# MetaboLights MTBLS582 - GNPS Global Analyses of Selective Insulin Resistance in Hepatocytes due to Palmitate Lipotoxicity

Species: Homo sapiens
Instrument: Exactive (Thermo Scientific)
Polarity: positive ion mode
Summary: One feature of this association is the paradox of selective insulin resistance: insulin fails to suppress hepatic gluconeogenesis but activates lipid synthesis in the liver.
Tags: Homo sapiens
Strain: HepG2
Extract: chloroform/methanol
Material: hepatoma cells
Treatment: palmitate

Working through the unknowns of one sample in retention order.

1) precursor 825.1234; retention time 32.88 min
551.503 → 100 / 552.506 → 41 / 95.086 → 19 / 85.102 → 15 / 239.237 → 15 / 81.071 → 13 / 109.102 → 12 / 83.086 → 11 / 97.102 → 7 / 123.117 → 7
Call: Fragments with one fitting formula: 123.117 C9H15+, 109.102 C8H13+, 97.102 C7H13+, 95.086 C7H11+, 85.102 C6H13+, 83.086 C6H11+, 81.071 C6H9+. No formula scored well. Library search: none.

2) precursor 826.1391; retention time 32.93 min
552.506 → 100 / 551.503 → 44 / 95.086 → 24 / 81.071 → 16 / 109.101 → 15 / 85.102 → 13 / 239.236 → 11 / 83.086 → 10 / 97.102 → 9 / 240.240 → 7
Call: Fragments with one fitting formula: 109.101 C8H13+, 97.102 C7H13+, 95.086 C7H11+, 85.102 C6H13+, 83.086 C6H11+, 81.071 C6H9+. No formula scored well. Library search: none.

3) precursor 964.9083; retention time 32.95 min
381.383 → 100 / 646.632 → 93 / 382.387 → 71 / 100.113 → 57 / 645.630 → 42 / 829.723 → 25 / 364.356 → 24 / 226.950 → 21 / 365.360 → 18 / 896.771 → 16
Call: Fragments with one fitting formula: 100.113 C6H14N+. No formula scored well. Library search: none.

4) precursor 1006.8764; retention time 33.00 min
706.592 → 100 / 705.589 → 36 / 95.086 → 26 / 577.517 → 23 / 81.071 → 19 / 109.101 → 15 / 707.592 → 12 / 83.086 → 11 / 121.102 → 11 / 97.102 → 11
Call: Fragments with one fitting formula: 121.102 C9H13+, 109.101 C8H13+, 97.102 C7H13+, 95.086 C7H11+, 83.086 C6H11+, 81.071 C6H9+. No formula scored well. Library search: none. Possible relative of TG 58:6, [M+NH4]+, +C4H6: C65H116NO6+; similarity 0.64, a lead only.

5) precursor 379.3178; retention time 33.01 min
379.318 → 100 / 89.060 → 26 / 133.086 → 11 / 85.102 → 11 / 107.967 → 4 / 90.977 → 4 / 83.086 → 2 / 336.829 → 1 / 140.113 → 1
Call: Ion formula probably C22H44NaO3+. Estimated probability 0.59.

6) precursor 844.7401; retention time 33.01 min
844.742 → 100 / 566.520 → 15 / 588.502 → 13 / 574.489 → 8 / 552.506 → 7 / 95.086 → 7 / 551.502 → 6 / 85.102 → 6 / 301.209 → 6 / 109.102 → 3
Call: Fragments with one fitting formula: 109.102 C8H13+, 95.086 C7H11+, 85.102 C6H13+. No formula scored well. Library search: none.

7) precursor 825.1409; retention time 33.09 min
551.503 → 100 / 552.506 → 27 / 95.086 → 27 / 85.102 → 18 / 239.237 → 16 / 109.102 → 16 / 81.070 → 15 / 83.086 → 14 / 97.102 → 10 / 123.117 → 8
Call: Fragments with one fitting formula: 123.117 C9H15+, 109.102 C8H13+, 97.102 C7H13+, 95.086 C7H11+, 85.102 C6H13+, 83.086 C6H11+, 81.070 C6H9+. No formula scored well. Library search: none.

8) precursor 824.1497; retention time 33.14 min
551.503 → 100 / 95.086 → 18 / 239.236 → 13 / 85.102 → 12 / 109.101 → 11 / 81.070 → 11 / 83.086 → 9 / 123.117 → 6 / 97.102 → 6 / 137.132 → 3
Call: Fragments with one fitting formula: 123.117 C9H15+, 109.101 C8H13+, 97.102 C7H13+, 95.086 C7H11+, 85.102 C6H13+, 83.086 C6H11+, 81.070 C6H9+. No formula scored well. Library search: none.
